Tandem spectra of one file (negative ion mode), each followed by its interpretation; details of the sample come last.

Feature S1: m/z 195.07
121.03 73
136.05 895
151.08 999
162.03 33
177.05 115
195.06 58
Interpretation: Likely formula C10H12O4 ([M-H]-, ion C10H11O4-).

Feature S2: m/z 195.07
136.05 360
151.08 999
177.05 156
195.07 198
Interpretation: Likely formula C10H12O4 ([M-H]-, ion C10H11O4-).

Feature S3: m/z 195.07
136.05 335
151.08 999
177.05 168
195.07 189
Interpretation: Likely formula C10H12O4 ([M-H]-, ion C10H11O4-).

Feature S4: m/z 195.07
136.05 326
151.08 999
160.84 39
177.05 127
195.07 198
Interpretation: Likely formula C10H12O4 ([M-H]-, ion C10H11O4-).

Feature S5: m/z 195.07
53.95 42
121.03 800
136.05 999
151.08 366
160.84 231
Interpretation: Ion formula C10H11O4-; adduct and structure open.

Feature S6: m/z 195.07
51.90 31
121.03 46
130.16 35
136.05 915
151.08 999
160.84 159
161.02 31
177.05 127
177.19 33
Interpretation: Likely formula C10H12O4 ([M-H]-, ion C10H11O4-).

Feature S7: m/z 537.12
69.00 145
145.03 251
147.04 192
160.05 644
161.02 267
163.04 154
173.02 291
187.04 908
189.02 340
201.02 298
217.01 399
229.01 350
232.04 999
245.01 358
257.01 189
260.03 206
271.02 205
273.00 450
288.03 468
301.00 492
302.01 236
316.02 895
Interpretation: Likely formula C24H26O14 ([M-H]-, ion C24H25O14-). A better scan would help confirm this. (p = 0.90).
Ranked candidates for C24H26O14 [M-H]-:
- COc1cc(-c2oc3c(OC)c(O)c(OC)c(O)c3c(=O)c2OC2OC(CO)C(O)C(O)C2O)ccc1O: 0.14
- Isolimocitrol 3-glucoside, COc1ccc(-c2oc3c(OC)c(O)c(OC)c(O)c3c(=O)c2OC2OC(CO)C(O)C(O)C2O)cc1O: 0.08
- not listed: 0.78

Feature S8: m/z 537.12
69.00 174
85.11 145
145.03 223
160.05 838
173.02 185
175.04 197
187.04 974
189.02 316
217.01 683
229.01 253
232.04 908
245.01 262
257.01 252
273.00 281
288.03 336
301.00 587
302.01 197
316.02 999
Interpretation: Ion formula probably C24H25O14-. A better scan would help confirm this. (p = 0.71).
Ranked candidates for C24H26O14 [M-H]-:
- Isolimocitrol 3-glucoside, COc1ccc(-c2oc3c(OC)c(O)c(OC)c(O)c3c(=O)c2OC2OC(CO)C(O)C(O)C2O)cc1O: 0.13
- COc1cc(-c2oc3c(OC)c(O)c(OC)c(O)c3c(=O)c2OC2OC(CO)C(O)C(O)C2O)ccc1O: 0.06
- COc1cc(-c2oc3cc(O)c(OC)c(O)c3c(=O)c2OC2OC(CO)C(O)C(O)C2O)cc(OC)c1O: 0.03
- not listed: 0.78

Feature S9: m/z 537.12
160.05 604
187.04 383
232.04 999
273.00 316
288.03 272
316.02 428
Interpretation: Ion formula probably C24H25O14-. A better scan would help confirm this.

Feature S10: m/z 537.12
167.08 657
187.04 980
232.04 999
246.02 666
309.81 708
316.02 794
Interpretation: Ion formula probably C24H25O14-. A better scan would help confirm this. (p = 0.71).
Ranked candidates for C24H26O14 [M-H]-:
- Isolimocitrol 3-glucoside, COc1ccc(-c2oc3c(OC)c(O)c(OC)c(O)c3c(=O)c2OC2OC(CO)C(O)C(O)C2O)cc1O: 0.13
- COc1cc(-c2oc3c(OC)c(O)c(OC)c(O)c3c(=O)c2OC2OC(CO)C(O)C(O)C2O)ccc1O: 0.06
- COc1cc(-c2oc3cc(O)c(OC)c(O)c3c(=O)c2OC2OC(CO)C(O)C(O)C2O)cc(OC)c1O: 0.03
- not listed: 0.78

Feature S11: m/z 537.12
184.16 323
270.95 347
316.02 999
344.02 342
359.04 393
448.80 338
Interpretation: Likely formula C24H26O14 ([M-H]-, ion C24H25O14-).

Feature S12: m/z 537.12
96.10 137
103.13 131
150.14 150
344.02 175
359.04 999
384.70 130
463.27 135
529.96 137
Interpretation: Ion formula probably C24H25O14-.

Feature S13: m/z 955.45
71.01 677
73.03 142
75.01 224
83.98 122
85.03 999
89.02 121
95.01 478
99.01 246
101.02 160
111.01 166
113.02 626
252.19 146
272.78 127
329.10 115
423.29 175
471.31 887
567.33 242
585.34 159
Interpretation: Ion formula C47H71O20-; adduct and structure open.

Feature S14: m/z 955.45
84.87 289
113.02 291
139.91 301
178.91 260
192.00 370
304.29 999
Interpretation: Ion formula C47H71O20-; adduct and structure open. A better scan would help confirm this.

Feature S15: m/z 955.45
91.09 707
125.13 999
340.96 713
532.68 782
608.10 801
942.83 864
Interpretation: Ion formula C47H71O20-; adduct and structure open. A better scan would help confirm this.
